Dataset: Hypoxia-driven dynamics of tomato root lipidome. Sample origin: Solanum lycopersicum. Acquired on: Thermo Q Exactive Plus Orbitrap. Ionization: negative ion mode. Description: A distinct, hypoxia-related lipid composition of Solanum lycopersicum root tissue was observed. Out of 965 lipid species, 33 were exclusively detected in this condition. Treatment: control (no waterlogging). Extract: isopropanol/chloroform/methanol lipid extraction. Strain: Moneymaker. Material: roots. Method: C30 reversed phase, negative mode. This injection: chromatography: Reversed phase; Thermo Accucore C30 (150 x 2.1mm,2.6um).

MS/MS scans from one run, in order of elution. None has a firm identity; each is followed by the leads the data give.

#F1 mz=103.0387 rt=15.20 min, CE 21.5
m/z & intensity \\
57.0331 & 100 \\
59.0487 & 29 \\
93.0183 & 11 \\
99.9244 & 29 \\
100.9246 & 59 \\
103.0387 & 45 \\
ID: Losses from the precursor: CH2O2 to 57.0331. The spectrum may be mixed.

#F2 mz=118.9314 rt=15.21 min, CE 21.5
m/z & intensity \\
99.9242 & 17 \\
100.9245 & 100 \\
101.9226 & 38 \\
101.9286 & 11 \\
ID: Likely inorganic or metal-containing ion. Confidence 0.80. The spectrum may be mixed.

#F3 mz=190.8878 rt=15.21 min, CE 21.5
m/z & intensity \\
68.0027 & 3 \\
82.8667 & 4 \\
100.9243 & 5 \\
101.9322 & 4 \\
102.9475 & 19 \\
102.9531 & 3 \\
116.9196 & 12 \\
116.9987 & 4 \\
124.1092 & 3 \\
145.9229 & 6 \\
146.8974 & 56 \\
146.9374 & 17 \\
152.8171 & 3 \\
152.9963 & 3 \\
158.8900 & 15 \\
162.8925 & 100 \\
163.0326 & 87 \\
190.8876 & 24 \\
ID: Likely inorganic or metal-containing ion. Confidence 0.80. The spectrum may be mixed.

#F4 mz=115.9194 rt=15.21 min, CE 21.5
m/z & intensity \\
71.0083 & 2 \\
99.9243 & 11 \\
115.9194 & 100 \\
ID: Likely inorganic or metal-containing ion. Confidence 0.80.

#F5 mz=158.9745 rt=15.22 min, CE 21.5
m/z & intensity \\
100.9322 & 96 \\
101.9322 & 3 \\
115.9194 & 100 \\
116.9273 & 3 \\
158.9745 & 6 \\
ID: Likely inorganic or metal-containing ion. Confidence 0.80.

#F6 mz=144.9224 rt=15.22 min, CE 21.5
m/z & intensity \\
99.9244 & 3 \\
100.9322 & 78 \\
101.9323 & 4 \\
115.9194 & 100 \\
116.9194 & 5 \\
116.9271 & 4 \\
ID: Likely inorganic or metal-containing ion. Confidence 0.80.

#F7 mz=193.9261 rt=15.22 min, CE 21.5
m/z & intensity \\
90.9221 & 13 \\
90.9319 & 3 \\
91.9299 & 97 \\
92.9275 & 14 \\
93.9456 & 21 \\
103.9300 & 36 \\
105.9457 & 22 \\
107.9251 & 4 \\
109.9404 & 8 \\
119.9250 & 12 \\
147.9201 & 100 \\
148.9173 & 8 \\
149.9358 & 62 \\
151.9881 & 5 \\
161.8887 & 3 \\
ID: Likely inorganic or metal-containing ion. Confidence 0.80.

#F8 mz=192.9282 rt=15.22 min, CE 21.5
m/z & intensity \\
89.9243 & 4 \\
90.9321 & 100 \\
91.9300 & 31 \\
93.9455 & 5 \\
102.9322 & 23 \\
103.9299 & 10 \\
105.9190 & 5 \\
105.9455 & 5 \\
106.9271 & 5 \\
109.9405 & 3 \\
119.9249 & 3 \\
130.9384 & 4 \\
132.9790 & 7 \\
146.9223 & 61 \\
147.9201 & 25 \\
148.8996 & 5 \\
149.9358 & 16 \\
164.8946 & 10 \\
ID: Likely inorganic or metal-containing ion. Confidence 0.80.

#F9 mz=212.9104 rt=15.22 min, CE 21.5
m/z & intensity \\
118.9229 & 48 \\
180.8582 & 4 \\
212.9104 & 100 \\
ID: Likely inorganic or metal-containing ion. Confidence 0.80.

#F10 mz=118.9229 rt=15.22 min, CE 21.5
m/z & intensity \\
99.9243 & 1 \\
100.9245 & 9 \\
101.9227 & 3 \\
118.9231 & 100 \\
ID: Likely inorganic or metal-containing ion. Confidence 0.80.

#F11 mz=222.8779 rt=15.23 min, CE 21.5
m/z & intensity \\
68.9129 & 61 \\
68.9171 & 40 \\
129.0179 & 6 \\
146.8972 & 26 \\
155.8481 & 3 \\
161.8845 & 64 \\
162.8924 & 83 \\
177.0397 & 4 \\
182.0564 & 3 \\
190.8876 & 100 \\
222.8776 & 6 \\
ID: Likely inorganic or metal-containing ion. Confidence 0.80.

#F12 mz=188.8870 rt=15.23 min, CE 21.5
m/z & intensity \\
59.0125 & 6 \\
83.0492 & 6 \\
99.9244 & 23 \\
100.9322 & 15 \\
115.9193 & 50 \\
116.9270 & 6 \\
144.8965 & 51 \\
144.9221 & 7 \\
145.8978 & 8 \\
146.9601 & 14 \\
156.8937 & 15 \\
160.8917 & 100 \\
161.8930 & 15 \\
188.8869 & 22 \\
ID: Likely inorganic or metal-containing ion. Confidence 0.80.

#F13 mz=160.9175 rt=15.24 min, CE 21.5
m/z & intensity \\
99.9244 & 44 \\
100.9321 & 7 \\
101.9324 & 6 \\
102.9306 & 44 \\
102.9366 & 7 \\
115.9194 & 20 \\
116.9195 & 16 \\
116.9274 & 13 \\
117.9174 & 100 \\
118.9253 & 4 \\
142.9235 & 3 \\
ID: Likely inorganic or metal-containing ion. Confidence 0.80. The spectrum may be mixed.

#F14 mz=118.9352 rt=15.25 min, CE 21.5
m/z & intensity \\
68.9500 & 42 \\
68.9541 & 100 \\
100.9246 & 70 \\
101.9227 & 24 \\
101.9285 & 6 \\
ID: Likely inorganic or metal-containing ion. Confidence 0.65. The spectrum may be mixed.

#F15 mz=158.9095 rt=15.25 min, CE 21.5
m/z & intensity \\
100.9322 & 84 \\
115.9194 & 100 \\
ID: Likely inorganic or metal-containing ion. Confidence 0.80. The spectrum may be mixed.

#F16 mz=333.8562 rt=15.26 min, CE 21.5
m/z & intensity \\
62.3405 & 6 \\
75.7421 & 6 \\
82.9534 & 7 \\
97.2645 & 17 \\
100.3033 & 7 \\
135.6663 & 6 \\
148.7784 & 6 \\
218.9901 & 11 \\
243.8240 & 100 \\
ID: Likely inorganic or metal-containing ion. A better scan would help confirm this. Confidence 0.78.

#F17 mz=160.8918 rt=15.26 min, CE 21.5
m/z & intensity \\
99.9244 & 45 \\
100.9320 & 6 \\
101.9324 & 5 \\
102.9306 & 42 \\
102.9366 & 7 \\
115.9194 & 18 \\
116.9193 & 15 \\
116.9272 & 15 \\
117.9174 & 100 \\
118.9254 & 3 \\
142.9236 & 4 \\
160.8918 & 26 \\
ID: Likely inorganic or metal-containing ion. Confidence 0.80. The spectrum may be mixed.

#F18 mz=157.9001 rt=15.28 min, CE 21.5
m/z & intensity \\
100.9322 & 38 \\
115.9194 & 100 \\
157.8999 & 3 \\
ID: Likely inorganic or metal-containing ion. Confidence 0.80.

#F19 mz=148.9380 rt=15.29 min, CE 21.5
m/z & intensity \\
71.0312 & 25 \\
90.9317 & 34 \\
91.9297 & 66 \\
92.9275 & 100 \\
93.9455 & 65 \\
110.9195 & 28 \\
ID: Likely inorganic or metal-containing ion. A better scan would help confirm this. Confidence 0.78. The spectrum may be mixed.

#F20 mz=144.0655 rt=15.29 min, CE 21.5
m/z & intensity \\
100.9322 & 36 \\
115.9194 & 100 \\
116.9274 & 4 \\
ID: Likely inorganic or metal-containing ion. Confidence 0.80.

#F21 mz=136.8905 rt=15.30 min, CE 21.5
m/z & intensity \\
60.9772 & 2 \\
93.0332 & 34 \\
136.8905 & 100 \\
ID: Likely inorganic or metal-containing ion. A better scan would help confirm this. Confidence 0.78.

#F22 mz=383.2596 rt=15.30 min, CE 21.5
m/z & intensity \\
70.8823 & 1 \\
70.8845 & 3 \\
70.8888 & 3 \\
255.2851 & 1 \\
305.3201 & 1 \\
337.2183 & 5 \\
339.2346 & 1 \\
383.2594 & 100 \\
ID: Likely formula C25H36O3 ([M-H]-, ion C25H35O3-).

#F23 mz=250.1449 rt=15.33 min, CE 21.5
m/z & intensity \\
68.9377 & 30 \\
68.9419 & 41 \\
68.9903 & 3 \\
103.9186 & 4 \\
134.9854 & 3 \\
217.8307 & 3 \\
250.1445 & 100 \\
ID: Likely inorganic or metal-containing ion. A better scan would help confirm this. Confidence 0.78.

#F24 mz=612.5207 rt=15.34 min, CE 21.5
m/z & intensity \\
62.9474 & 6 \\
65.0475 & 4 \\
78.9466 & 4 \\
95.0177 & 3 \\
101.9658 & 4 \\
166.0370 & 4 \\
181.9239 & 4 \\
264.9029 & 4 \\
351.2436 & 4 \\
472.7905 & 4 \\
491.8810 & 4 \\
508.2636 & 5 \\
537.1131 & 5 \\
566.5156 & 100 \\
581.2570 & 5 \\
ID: Ion formula probably C36H70NO6-. Confidence 0.79.
Peak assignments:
  566.5156 C35H68NO4-

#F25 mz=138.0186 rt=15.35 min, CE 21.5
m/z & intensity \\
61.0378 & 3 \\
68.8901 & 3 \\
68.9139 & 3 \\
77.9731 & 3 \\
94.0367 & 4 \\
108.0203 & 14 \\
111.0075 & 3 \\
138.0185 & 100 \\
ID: Likely inorganic or metal-containing ion. A better scan would help confirm this. Confidence 0.78.
